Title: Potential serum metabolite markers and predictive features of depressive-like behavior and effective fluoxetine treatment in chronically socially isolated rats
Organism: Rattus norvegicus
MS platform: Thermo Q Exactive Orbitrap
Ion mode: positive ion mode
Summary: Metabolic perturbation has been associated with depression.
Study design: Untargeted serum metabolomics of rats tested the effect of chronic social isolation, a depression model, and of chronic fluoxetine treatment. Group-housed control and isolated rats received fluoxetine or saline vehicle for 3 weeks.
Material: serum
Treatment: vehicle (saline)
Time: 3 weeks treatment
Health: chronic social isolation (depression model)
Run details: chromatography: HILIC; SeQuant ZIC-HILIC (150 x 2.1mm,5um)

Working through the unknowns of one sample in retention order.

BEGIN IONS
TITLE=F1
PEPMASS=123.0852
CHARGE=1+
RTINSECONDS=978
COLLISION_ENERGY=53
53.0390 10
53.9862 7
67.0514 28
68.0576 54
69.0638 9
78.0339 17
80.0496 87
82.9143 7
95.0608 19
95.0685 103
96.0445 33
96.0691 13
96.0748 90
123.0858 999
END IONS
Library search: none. No confident formula. Mass differences fit HCN to 96.0748.

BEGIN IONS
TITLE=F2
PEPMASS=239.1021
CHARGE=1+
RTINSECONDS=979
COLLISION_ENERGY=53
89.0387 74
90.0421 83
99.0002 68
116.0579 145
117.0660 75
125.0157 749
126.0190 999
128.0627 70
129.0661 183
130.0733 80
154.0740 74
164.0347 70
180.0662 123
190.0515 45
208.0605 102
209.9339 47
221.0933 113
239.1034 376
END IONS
Ion formula C13H17ClNO+; adduct and structure open. What was isolated is the M+1 isotope of that ion.

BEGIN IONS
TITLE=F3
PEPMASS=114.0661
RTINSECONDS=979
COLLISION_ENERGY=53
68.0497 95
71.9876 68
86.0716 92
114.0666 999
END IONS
C4H8N3O+; most likely C4H7N3O as [M+H]+. No structure assigned.

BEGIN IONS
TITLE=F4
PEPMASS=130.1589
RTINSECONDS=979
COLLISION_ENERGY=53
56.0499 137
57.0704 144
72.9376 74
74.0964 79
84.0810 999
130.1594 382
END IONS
Best ion formula, uncertain: C8H20N+. Much of the strong signal is not assigned to this ion. The spectrum may be mixed.

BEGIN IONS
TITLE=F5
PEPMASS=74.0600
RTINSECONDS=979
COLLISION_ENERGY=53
51.0490 89
56.0500 801 C3H6N+ (loss of H2O)
57.0340 484 C3H5O+ (loss of NH3)
57.0704 999
62.6183 107
65.3785 95
74.0603 877 precursor
END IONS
C3H8NO+; most likely C3H7NO as [M+H]+. No structure assigned. Estimated probability 0.88. The spectrum may be mixed.
Chance of each structure for C3H7NO [M+H]+: Aminoacetone, CC(=O)CN, p=51%; none of these, p=49%

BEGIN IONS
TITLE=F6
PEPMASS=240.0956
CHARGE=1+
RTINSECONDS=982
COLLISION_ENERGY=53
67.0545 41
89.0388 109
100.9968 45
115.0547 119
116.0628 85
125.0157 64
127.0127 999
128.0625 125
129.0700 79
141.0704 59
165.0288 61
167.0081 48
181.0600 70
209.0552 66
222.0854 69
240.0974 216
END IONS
Ion formula C13H17ClNO+; adduct and structure open. What was isolated is the M+2 isotope of that ion.

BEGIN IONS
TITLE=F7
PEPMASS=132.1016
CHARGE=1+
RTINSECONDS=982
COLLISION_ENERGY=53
69.0702 124 C5H9+ (loss of CH5NO2)
86.0605 79 C4H8NO+ (loss of C2H6O)
86.0966 999 C5H12N+ (loss of CH2O2)
122.0278 65
END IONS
C6H14NO2+; most likely C6H13NO2 as [M+H]+. No structure assigned. Class: Carboxylic acids and derivatives. Estimated probability 0.79.
Chance of each structure for C6H13NO2 [M+H]+: Leucine, CC(C)CC(N)C(=O)O, p=27%; none of these, p=73%

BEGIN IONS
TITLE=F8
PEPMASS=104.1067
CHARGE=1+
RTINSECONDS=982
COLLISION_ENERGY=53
58.0656 527 C3H8N+ (loss of C2H6O)
59.0732 40
60.0812 575 C3H10N+ (loss of C2H4O)
104.1073 999 precursor
END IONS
[M]+ of C5H14NO; best candidate, uncertain: Choline, C[N+](C)(C)CCO. Class: Organonitrogen compounds. Estimated probability 0.59.
Chance of each structure for C5H14NO [M]+: Choline, C[N+](C)(C)CCO, p=59%; none of these, p=41%

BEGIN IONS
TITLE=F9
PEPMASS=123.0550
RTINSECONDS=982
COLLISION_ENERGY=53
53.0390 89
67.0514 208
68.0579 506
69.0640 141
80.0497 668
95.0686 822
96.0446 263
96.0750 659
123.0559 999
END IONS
Ion formula C6H7N2O+; adduct and structure open. The spectrum may be mixed.

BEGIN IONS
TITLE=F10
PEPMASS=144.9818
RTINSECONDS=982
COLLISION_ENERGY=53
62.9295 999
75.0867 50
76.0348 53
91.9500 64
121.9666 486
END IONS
Reads as inorganic or metal-containing ion. Estimated probability 0.65.

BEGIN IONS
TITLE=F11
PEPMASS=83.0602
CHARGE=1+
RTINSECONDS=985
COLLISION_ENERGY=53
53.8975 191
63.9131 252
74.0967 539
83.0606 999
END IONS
Best ion formula, uncertain: C4H7N2+.

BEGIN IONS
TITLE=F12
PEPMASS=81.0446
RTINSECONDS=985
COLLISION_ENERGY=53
53.9980 128
54.0343 999 C3H4N+ (loss of HCN)
81.0451 368 precursor
END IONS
C4H5N2+; most likely C4H4N2 as [M+H]+. No structure assigned. Estimated probability 0.80.
Chance of each structure for C4H4N2 [M+H]+: Pyrimidine, c1cncnc1, p=7%; Pyrazine, c1cnccn1, p=7%; Pyridazine, c1ccnnc1, p=3%; none of these, p=83%

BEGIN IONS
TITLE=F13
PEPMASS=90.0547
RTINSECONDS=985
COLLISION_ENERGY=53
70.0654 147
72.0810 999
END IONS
Best ion formula, uncertain: C3H8NO2+. Much of the strong signal is not assigned to this ion.

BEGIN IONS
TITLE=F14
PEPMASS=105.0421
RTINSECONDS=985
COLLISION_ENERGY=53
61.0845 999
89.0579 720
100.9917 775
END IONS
Best ion formula, uncertain: C4H6N2Na+. A better scan would help confirm this.

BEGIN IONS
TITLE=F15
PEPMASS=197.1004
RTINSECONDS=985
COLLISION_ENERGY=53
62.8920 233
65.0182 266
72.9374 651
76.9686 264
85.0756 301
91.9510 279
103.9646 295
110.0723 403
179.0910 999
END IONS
Ion formula C6H14N4NaO2+; adduct and structure open. A better scan would help confirm this. Much of the strong signal is not assigned to this ion.

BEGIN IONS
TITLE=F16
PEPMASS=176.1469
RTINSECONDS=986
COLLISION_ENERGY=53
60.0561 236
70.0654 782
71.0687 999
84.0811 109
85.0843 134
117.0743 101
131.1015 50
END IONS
Ion formula C8H19N2O2+; adduct and structure open. What was isolated is the M+1 isotope of that ion. The spectrum may be mixed.

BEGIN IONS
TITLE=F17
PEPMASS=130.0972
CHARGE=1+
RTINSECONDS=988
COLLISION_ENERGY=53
55.0545 59 C4H7+ (loss of CH5N3O)
56.0499 169 C3H6N+ (loss of C2H6N2O)
57.0704 178 C4H9+ (loss of CH3N3O)
60.0560 364
70.0655 798 C4H8N+ (loss of CH4N2O)
71.0494 755 C4H7O+ (loss of CH5N3)
74.0966 95 C4H12N+ (loss of CN2O)
84.0811 999
85.0398 61 C3H5N2O+ (loss of C2H7N)
88.0760 52 C4H10NO+ (loss of CH2N2)
113.9643 67
115.9589 54
130.0980 486 precursor
END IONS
Ion formula C5H12N3O+; adduct and structure open. Estimated probability 1.00.
Chance of each structure for C5H11N3O [M+H]+: 4-guanidinobutanal, N=C(N)NCCCC=O, p=17%; 2-hydroxypyrrolidine-1-carboximidamide, N=C(N)N1CCCC1O, p=4%; none of these, p=79%

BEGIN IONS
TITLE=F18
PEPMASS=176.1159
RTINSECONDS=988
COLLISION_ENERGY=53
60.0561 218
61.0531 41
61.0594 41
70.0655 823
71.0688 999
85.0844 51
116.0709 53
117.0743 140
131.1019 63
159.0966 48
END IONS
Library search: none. No confident formula. The spectrum may be mixed.

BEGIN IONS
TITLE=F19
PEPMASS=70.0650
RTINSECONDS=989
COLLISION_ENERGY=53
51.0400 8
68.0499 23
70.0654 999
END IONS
Ion formula C4H8N+; adduct and structure open. A better scan would help confirm this.

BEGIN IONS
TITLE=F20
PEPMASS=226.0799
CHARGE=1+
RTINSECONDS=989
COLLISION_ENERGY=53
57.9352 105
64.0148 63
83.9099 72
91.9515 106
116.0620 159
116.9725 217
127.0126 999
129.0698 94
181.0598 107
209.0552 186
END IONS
Best ion formula, uncertain: C12H15ClNO+. What was isolated is the M+2 isotope of that ion.

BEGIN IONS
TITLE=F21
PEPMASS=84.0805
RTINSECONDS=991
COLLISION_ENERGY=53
51.8500 86
56.0500 489 C3H6N+ (loss of C2H4)
69.6244 94
80.5751 105
84.0810 999 precursor
END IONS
Ion formula C5H10N+; adduct and structure open. A better scan would help confirm this. Estimated probability 0.98. The spectrum may be mixed.
Chance of each structure for C5H11NO [M+H-H2O]+: Prolinol, OCC1CCCN1, p=16%; none of these, p=84%

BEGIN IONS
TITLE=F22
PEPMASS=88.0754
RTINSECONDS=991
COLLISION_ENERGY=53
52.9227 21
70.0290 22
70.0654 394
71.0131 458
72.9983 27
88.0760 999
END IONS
C4H10NO+; most likely C4H9NO as [M+H]+. No structure assigned.

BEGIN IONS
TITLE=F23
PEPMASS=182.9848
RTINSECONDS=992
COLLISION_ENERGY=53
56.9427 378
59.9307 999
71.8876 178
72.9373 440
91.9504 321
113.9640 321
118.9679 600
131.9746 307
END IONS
Reads as inorganic or metal-containing ion. Estimated probability 0.80.

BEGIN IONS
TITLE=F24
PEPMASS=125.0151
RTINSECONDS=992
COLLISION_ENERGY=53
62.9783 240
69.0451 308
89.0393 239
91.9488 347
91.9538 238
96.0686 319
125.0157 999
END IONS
Ion formula C7H6Cl+; adduct and structure open. A better scan would help confirm this.

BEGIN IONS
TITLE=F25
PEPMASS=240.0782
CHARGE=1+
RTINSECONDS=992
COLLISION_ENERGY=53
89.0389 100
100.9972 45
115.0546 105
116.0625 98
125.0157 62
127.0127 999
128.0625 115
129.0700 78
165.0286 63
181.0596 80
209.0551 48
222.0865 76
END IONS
Best ion formula, uncertain: C12H15ClNO2+. The call may need more than this one scan. Much of the strong signal is not assigned to this ion. The spectrum may be mixed.
